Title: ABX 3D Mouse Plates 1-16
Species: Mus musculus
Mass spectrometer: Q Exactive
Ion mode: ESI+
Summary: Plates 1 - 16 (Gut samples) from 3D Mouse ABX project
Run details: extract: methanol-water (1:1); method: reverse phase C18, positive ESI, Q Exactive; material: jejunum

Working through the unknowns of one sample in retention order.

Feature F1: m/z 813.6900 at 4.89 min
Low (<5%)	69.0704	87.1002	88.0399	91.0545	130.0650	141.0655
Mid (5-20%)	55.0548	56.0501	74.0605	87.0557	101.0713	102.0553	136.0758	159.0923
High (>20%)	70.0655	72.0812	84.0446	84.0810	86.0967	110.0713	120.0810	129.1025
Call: Fragments with one fitting formula: 159.0923 C10H11N2+, 136.0758 C8H10NO+, 120.0810 C8H10N+, 110.0713 C5H8N3+, 102.0553 C4H8NO2+, 101.0713 C4H9N2O+, 87.0557 C3H7N2O+, 86.0967 C5H12N+, 84.0810 C5H10N+, 84.0446 C4H6NO+, 74.0605 C3H8NO+, 72.0812 C4H10N+, 70.0655 C4H8N+, 56.0501 C3H6N+, 55.0548 C4H7+. Often a marker: 136.0758 (tyrosine immonium), 120.0810 (phenylalanine immonium), 110.0713 (histidine immonium); isomers are possible.

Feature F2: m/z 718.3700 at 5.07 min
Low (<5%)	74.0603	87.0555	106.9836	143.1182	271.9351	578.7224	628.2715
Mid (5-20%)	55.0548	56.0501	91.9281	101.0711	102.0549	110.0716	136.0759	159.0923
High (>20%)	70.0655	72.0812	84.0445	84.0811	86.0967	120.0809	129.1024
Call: Ranked ion formulas (unconfirmed): C40H52N3O9+ 0.09. Fragments with one fitting formula: 159.0923 C10H11N2+, 136.0759 C8H10NO+, 120.0809 C8H10N+, 110.0716 C5H8N3+, 102.0549 C4H8NO2+, 101.0711 C4H9N2O+, 86.0967 C5H12N+, 84.0811 C5H10N+, 84.0445 C4H6NO+, 72.0812 C4H10N+, 70.0655 C4H8N+, 56.0501 C3H6N+, 55.0548 C4H7+. Often a marker: 120.0809 (phenylalanine immonium), 86.0967 (leucine or isoleucine immonium), 84.0811 (lysine or pipecolate immonium); isomers are possible.

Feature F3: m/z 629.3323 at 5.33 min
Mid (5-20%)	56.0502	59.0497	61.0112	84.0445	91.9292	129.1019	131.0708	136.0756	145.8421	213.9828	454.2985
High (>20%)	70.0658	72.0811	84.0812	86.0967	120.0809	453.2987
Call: Mass differences fit C6H8O6 to 453.2987. Fragments with one fitting formula: 131.0708 C6H11O3+, 120.0809 C8H10N+, 86.0967 C5H12N+, 84.0812 C5H10N+, 84.0445 C4H6NO+, 72.0811 C4H10N+, 70.0658 C4H8N+, 59.0497 C3H7O+, 56.0502 C3H6N+. Often a marker: 120.0809 (phenylalanine immonium), 86.0967 (leucine or isoleucine immonium), 84.0812 (lysine or pipecolate immonium); isomers are possible.

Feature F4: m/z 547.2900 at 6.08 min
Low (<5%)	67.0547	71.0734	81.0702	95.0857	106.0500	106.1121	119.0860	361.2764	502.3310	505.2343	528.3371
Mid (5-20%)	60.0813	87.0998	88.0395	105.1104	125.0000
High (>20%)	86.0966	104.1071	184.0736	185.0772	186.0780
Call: Fragments with one fitting formula: 104.1071 C5H14NO+, 88.0395 C3H6NO2+, 86.0966 C5H12N+, 60.0813 C3H10N+. Often a marker: 104.1071 (choline); isomers are possible.

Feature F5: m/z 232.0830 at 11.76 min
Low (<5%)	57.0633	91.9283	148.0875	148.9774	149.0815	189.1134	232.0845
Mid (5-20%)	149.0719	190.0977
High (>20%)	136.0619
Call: Best ion formula, uncertain: C10H10N5O2+.
Peak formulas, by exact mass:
136.0619 = C5H6N5+
149.0719 = C8H9N2O+
232.0845 = C10H10N5O2+ precursor
